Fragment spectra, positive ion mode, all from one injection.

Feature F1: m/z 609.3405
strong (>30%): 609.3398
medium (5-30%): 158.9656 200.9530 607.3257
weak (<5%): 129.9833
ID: Best ion formula, uncertain: C34H50NaO8+. This scan alone may not settle the call. Retention time: 690 s.

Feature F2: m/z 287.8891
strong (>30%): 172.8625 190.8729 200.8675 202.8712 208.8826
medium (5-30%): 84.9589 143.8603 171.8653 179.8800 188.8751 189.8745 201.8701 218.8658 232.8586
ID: Reads as inorganic or metal-containing ion. Confidence 0.80. Retention time: 742 s.

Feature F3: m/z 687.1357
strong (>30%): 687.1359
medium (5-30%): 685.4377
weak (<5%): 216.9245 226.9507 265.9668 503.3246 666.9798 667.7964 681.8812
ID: Reads as inorganic or metal-containing ion. This scan alone may not settle the call. Confidence 0.74. Retention time: 684 s.

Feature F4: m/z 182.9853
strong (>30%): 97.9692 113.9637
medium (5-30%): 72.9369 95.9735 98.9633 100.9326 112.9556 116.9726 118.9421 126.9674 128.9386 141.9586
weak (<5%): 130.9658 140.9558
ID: Reads as inorganic or metal-containing ion. Confidence 0.80. Retention time: 746 s.

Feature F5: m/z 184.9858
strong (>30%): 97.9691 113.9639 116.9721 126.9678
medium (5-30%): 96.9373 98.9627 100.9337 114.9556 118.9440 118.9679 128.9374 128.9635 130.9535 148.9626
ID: Reads as inorganic or metal-containing ion. This scan alone may not settle the call. Confidence 0.78. Retention time: 737 s.

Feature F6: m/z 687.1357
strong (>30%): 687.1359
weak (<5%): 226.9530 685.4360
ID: Reads as inorganic or metal-containing ion. This scan alone may not settle the call. Confidence 0.76. Retention time: 690 s.

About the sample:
Sample origin: Homo sapiens
Instrument: maXis
Clinical group: pregnant
Material: rectal swab
Method: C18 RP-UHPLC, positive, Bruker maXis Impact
Treatment: before probiotic supplement
Study: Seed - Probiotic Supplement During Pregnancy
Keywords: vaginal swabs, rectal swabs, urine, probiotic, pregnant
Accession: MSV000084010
